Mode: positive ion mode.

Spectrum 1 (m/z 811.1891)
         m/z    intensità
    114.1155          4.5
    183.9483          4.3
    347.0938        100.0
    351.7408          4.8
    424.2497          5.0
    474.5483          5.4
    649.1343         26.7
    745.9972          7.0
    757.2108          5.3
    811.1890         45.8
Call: Ion formula probably C33H40NaO22+. RT 180 s.

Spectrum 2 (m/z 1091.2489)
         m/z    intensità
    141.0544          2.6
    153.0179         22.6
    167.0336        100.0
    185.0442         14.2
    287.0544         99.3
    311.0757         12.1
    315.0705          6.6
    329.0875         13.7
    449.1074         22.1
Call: Small ions: 167.0336 C8H7O4+, 153.0179 C7H5O4+. Formula: undetermined. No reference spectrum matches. RT 213 s.

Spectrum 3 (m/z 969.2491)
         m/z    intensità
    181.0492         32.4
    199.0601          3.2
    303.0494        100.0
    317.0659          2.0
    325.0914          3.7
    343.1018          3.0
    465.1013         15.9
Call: Ion formula probably C42H49O26+. RT 208 s.
Peak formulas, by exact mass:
m/z 181.0492 C9H9O4+
m/z 303.0494 C15H11O7+

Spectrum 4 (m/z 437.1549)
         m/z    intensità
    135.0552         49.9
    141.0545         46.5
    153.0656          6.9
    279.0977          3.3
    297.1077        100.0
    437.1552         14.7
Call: Ranked ion formulas (unconfirmed): C20H25N2O9+ (100% of fragment height). If right, neutral C20H24N2O9, [M+H]+. Assuming C20H25N2O9+: main product ions: 297.1077 C13H17N2O6+, 153.0656 C7H9N2O2+, 141.0545 C7H9O3+, 135.0552 C7H7N2O+. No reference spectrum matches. RT 193 s.

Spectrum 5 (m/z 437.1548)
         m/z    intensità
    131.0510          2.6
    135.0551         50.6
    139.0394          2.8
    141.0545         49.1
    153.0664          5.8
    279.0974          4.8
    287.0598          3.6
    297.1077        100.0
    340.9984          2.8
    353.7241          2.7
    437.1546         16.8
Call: Ranked ion formulas (unconfirmed): C20H25N2O9+ (75% of fragment height). If right, neutral C20H24N2O9, [M+H]+. Assuming C20H25N2O9+: fragments: 297.1077 C13H17N2O6+, 279.0974 C13H15N2O5+, 153.0664 C7H9N2O2+, 141.0545 C7H9O3+, 135.0551 C7H7N2O+. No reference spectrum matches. RT 117 s.

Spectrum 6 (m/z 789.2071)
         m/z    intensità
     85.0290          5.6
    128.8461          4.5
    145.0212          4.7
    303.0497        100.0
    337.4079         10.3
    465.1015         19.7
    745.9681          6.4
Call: C33H41O22+; most likely C33H40O22 as [M+H]+. No structure assigned. RT 182 s.
Candidates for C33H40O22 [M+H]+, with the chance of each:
0.07 O=c1c(OC2OC(CO)C(O)C(O)C2OC2OC(CO)C(O)C(O)C2O)c(-c2ccc(O)c(O)c2)oc2cc(OC3OC(CO)C(O)C(O)C3O)cc(O)c12
0.03 O=c1c(OC2OC(CO)C(O)C(O)C2O)c(-c2ccc(O)c(O)c2)oc2cc(OC3OC(CO)C(OC4OC(CO)C(O)C(O)C4O)C(O)C3O)cc(O)c12
0.03 Quercetin 3-sophorotrioside, O=c1c(OC2OC(CO)C(O)C(O)C2OC2OC(CO)C(O)C(O)C2OC2OC(CO)C(O)C(O)C2O)c(-c2ccc(O)c(O)c2)oc2cc(O)cc(O)c12
0.87 none of these
Peak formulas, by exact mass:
m/z 85.0290 C4H5O2+
m/z 303.0497 C15H11O7+
m/z 465.1015 C21H21O12+

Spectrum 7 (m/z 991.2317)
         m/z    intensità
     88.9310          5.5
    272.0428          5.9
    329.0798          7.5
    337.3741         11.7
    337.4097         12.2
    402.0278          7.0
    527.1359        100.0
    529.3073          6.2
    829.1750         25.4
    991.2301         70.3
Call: Ion formula probably C42H48NaO26+. Another ion of the same compound would help confirm this. Much of the strong signal is not assigned to this ion. RT 208 s.

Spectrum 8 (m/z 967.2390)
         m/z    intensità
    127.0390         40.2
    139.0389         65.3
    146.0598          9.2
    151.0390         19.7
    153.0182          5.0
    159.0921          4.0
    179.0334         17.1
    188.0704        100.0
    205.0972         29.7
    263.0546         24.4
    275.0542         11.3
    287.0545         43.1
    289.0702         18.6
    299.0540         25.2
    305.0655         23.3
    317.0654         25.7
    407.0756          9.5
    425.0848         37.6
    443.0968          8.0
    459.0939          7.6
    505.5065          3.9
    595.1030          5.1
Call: Small ions: 146.0598 C9H8NO+, 139.0389 C7H7O3+, 127.0390 C6H7O3+. Formula: undetermined. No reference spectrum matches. RT 200 s.

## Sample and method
Organism or sample type: Adromischus cristatus
Mass spectrometer: Orbitrap Fusion
Setting: botanical garden, adult live plants
Material: flower
Data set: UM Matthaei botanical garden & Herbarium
